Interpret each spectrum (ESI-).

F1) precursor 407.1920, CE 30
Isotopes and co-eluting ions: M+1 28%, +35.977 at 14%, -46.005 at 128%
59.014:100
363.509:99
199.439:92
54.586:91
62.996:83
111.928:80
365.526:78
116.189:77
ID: Ion formula probably C18H31O10-. A better scan would help confirm this. Some main peaks are unassigned, so the spectrum may be mixed. RT 19.4 min.

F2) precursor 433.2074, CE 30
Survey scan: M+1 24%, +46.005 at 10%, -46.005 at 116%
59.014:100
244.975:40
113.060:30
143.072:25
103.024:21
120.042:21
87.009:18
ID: Ion formula probably C20H33O10-. A better scan would help confirm this. Estimated probability 0.82. RT 19.4 min.
Peak formulas, by exact mass: 143.072 C7H11O3-; 113.060 C6H9O2-; 87.009 C3H3O3-; 59.014 C2H3O2-

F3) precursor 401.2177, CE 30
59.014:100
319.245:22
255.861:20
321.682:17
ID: Ion formula probably C20H33O8-. Estimated probability 0.89. The spectrum may be mixed. RT 19.4 min.
Peak formulas, by exact mass: 59.014 C2H3O2-

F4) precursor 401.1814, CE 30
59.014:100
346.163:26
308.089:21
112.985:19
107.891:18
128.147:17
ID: Ion formula probably C19H29O9-. A better scan would help confirm this. Estimated probability 0.83. The spectrum may be mixed. RT 19.4 min.
Peak formulas, by exact mass: 346.163 C16H26O8-•; 59.014 C2H3O2-

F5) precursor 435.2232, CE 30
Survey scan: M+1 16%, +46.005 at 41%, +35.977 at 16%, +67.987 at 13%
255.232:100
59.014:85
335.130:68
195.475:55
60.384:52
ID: Ion formula probably C20H35O10-. A better scan would help confirm this. Estimated probability 0.81. RT 19.4 min.
Peak formulas, by exact mass: 255.232 C16H31O2-; 59.014 C2H3O2-

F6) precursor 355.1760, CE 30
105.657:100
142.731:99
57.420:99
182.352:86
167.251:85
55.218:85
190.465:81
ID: Ion formula probably C18H27O7-. A better scan would help confirm this. Some main peaks are unassigned, so the spectrum may be mixed. The spectrum may be mixed. RT 19.3 min.

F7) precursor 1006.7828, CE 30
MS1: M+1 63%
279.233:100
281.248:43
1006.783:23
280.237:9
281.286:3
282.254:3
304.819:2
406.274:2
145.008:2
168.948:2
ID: Likely formula C59H110NO9P ([M-H]-, ion C59H109NO9P-). Class: Glycerophospholipids. Estimated probability 0.98. RT 19.4 min.
Peak formulas, by exact mass: 1006.783 C59H109NO9P- (precursor); 281.248 C18H33O2-; 279.233 C18H31O2-
Possible structures for C59H110NO9P [M-H]- (probability): CCCCCC=CCC=CCCCCCCCC(=O)OCC(COP(=O)(O)OCCNC(=O)CCCCCCCCCCCCCCCCC)OC(=O)CCCCCCCC=CCCCCCCCC: 0.29; other: 0.71

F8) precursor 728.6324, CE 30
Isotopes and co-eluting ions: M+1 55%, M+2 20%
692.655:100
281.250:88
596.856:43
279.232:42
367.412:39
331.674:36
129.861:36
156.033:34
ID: Ion formula probably C44H87ClNO4-. Another ion of the same compound would help confirm this. RT 19.4 min.

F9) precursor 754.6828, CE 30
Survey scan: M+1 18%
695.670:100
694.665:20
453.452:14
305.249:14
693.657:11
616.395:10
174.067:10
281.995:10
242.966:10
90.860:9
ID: Ion formula probably C46H90NO6-. What was isolated is the M+2 isotope of that ion. RT 19.4 min.

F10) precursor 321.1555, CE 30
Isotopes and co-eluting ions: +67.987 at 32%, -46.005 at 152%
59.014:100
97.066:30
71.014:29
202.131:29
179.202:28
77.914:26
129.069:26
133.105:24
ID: Ion formula probably C14H25O8-. A better scan would help confirm this. Estimated probability 0.83. RT 19.3 min.
Peak formulas, by exact mass: 97.066 C6H9O-; 71.014 C3H3O2-; 59.014 C2H3O2-

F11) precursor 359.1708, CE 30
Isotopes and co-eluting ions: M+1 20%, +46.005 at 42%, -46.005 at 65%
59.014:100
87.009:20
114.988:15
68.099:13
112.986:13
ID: Ion formula probably C17H27O8-. Estimated probability 0.78. RT 19.4 min.
Peak formulas, by exact mass: 87.009 C3H3O3-; 59.014 C2H3O2-

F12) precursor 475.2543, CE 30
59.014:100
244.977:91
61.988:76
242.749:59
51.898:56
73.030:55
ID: Ion formula probably C23H39O10-. A better scan would help confirm this. The spectrum may be mixed. RT 19.4 min.

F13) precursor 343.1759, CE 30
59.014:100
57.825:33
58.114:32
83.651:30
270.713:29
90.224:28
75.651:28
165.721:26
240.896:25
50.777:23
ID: Composition C17H27O7-; not identified further. Some main peaks are unassigned, so the spectrum may be mixed. The spectrum may be mixed. RT 19.4 min.

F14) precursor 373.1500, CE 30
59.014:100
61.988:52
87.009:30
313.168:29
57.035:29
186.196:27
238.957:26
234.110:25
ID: Ion formula probably C17H25O9-. Another ion of the same compound would help confirm this. The spectrum may be mixed. RT 19.3 min.

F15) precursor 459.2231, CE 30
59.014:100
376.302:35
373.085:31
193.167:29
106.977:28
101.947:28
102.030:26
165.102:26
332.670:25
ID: Ion formula probably C22H35O10-. Another ion of the same compound would help confirm this. Some main peaks are unassigned, so the spectrum may be mixed. The spectrum may be mixed. RT 19.3 min.

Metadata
Source: Caenorhabditis elegans
Mass spectrometer: Thermo Orbitrap ID-X Tribrid
This injection: medium: NGM plates with OP50, 51 mM NaCl; material: whole worms (day 1 adults); genotype: osm-8(dr170) mutant; method: negative mode lipidomics, C18; time: day 1 adult; sample source: C.Elegans tissue
Project: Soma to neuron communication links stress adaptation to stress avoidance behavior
